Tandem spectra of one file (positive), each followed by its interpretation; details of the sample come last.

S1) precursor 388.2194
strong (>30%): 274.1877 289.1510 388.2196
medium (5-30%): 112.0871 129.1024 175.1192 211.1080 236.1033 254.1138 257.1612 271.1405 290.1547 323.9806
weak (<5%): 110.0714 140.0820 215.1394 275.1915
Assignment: Ion C16H30N5O6+, likely [M+H]+ of C16H29N5O6; structure open. Confidence 0.80. Elutes at 106 s.

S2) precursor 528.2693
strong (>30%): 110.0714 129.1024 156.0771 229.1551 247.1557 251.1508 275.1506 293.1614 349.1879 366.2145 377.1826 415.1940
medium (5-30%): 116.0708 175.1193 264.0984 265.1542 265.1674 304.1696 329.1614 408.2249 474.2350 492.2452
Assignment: Small ions: 156.0771 C6H10N3O2+, 116.0708 C5H10NO2+, 110.0714 C5H8N3+. Possible markers: 110.0714 (histidine immonium). No formula scored well. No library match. Elutes at 107 s.

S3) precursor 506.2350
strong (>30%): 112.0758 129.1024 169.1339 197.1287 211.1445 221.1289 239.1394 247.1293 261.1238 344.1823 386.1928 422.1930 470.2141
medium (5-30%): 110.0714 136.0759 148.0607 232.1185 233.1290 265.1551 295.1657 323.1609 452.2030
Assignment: Losses from the precursor: 2 H2O to 470.2141, 3 H2O to 452.2030, C6H10O5 to 344.1823. Ion C21H36N3O11+, likely [M+H]+ of C21H35N3O11; structure open. Confidence 0.89. Elutes at 107 s.

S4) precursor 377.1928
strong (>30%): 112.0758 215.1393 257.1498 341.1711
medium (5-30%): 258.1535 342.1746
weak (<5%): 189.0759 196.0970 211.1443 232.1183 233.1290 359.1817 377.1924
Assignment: Losses from the precursor: 2 H2O to 341.1711, C6H10O5 to 215.1393. Ion C16H29N2O8+, likely [M+H]+ of C16H28N2O8; structure open. Confidence 0.77. Elutes at 108 s.

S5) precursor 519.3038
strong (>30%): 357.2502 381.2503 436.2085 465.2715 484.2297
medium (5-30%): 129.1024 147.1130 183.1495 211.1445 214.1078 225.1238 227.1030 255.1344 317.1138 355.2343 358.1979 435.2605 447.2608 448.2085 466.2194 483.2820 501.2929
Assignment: Losses from the precursor: 2 H2O to 483.2820, 3 H2O to 465.2715, C6H10O5 to 357.2502. Ion C23H43N4O9+, likely [M+H]+ of C23H42N4O9; structure open. Confidence 0.89. Elutes at 108 s.

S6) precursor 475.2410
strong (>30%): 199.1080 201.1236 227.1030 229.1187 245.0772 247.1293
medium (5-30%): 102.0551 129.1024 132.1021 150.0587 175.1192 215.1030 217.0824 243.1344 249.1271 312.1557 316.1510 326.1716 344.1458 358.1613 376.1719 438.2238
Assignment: Ion C20H35N4O9+, likely [M+H]+ of C20H34N4O9; structure open. A better scan would help confirm this. Confidence 0.77. Elutes at 108 s.

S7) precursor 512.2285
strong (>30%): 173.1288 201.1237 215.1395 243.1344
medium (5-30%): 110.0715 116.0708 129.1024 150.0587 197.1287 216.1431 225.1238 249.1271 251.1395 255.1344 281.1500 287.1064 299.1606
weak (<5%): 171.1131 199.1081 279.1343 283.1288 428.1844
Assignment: Ion C20H38N3O10S+, likely [M+H]+ of C20H37N3O10S; structure open. Confidence 0.87. Elutes at 109 s.

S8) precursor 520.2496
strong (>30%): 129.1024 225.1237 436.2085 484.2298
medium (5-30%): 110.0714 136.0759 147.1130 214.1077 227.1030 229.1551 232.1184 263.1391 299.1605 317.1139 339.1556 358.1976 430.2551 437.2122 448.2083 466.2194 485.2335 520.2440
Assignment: Losses from the precursor: 2 H2O to 484.2298, 3 H2O to 466.2194, C6H10O5 to 358.1976. Ion formula probably C22H38N3O11+. Confidence 0.64. Elutes at 110 s.

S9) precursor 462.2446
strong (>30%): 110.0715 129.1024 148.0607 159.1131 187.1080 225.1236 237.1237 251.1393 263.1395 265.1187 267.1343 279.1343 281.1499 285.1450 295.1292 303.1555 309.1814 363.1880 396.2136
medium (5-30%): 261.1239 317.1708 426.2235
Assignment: Losses from the precursor: 2 H2O to 426.2235. Ion formula probably C20H36N3O9+. Another ion of the same compound would help confirm this. Confidence 0.63. Elutes at 110 s.

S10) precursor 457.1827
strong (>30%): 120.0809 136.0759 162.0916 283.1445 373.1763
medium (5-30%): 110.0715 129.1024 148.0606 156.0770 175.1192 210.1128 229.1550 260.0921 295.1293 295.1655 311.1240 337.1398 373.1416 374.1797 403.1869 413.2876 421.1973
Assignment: Losses from the precursor: C6H10O5 to 295.1293. Ion formula probably C20H29N2O10+. A better scan would help confirm this. Elutes at 111 s.

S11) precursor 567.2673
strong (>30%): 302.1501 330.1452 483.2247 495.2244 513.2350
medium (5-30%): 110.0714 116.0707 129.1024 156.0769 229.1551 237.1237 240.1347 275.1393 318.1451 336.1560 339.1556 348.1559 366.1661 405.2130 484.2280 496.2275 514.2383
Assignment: Losses from the precursor: 3 H2O to 513.2350. Small ions: 156.0769 C6H10N3O2+, 116.0707 C5H10NO2+, 110.0714 C5H8N3+. Possible markers: 110.0714 (histidine immonium). No formula scored well. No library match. Elutes at 112 s.

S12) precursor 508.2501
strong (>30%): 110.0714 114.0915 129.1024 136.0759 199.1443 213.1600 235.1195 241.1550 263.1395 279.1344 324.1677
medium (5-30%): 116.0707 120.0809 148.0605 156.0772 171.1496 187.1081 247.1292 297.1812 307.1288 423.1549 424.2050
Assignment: Small ions: 148.0605 C5H10NO4+, 114.0915 C6H12NO+, 110.0714 C5H8N3+. Possible markers: 110.0714 (histidine immonium). No formula scored well. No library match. Elutes at 112 s.

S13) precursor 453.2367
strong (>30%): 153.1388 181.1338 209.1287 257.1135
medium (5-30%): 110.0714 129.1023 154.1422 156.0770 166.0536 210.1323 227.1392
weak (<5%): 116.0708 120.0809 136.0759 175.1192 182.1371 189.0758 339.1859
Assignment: Ion C21H33N4O7+, likely [M+H]+ of C21H32N4O7; structure open. Confidence 0.85. Elutes at 112 s.

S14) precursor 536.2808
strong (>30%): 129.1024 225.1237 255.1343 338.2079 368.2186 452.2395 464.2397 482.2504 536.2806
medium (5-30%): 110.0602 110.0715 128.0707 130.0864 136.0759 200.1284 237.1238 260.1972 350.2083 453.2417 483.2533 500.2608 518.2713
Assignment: Losses from the precursor: H2O to 518.2713, 2 H2O to 500.2608, 3 H2O to 482.2504. Small ions: 128.0707 C6H10NO2+, 110.0715 C5H8N3+, 110.0602 C6H8NO+. Possible markers: 110.0715 (histidine immonium). Candidate ion formulas, none certain: C23H42N3O11+, score 0.48. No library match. Elutes at 112 s.

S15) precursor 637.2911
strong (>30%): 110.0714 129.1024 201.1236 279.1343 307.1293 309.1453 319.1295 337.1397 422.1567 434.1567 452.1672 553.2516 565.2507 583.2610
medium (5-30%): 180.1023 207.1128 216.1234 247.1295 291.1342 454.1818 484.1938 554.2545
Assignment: Losses from the precursor: 3 H2O to 583.2610. Ion formula probably C29H42N5O11+. The selected precursor is its M+1 isotope peak. Confidence 0.51. Elutes at 114 s.

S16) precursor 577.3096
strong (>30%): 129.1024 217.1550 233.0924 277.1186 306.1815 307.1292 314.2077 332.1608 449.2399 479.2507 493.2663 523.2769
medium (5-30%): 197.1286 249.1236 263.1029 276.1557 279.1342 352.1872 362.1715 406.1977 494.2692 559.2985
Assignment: Losses from the precursor: H2O to 559.2985, 3 H2O to 523.2769. Candidate ion formulas, none certain: C28H46N2NaO9+, score 0.11. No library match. Elutes at 114 s.

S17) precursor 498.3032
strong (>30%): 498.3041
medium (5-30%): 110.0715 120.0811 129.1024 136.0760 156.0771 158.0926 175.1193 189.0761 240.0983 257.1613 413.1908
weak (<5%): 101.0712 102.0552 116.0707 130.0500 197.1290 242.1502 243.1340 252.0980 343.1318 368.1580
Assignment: Small ions: 158.0926 C6H12N3O2+, 156.0771 C6H10N3O2+, 110.0715 C5H8N3+. Possible markers: 110.0715 (histidine immonium). No formula scored well. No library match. Elutes at 117 s.

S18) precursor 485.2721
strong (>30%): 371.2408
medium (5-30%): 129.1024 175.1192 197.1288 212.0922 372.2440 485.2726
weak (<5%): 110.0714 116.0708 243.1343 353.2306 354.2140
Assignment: Ion formula probably C21H37N6O7+. Confidence 0.59. Elutes at 117 s.

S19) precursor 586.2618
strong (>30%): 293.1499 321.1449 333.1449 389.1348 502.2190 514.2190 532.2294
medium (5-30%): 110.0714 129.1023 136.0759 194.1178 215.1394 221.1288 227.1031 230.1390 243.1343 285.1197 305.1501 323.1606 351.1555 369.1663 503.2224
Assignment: Losses from the precursor: 3 H2O to 532.2294. Small ions: 110.0714 C5H8N3+. Possible markers: 110.0714 (histidine immonium). Candidate ion formulas, none certain: C27H36N7O8+, score 0.09. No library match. Elutes at 117 s.

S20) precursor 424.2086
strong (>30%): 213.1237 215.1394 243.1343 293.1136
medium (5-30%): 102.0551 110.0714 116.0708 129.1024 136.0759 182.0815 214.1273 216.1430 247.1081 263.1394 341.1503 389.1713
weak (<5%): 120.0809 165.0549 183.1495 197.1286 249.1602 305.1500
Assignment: Losses from the precursor: H2O + NH3 to 389.1713. [M+H]+ of C20H29N3O7; a weak lead is Ile-Tyr-Glu, CCC(C)C(N)C(=O)NC(Cc1ccc(O)cc1)C(=O)NC(CCC(=O)O)C(=O)O or something close to it. Confidence 0.52. Elutes at 117 s.

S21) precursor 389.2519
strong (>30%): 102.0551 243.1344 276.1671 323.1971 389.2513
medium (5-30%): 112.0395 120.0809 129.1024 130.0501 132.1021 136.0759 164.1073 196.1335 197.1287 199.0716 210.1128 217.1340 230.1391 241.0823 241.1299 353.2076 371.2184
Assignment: Ion formula probably C16H33N6O5+. A better scan would help confirm this. Confidence 0.70. Elutes at 118 s.

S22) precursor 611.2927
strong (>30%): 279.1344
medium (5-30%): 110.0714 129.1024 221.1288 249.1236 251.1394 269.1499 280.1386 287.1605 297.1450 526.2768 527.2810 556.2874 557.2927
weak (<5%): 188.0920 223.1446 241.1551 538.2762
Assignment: Small ions: 110.0714 C5H8N3+. No formula scored well. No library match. Elutes at 118 s.

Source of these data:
Organism: Rhizobacter sp. OV335
Mass spectrometer: Q Exactive
Sample: extract: methanol-water (1:1); medium: R2A; material: culture supernatant; method: C18 reverse phase, positive mode, Q Exactive; strain: Rhizobacter sp. OV335
Study: Populus trees 153 microbial isolates
Tags: Populus tree, Plant-microbiome
Repository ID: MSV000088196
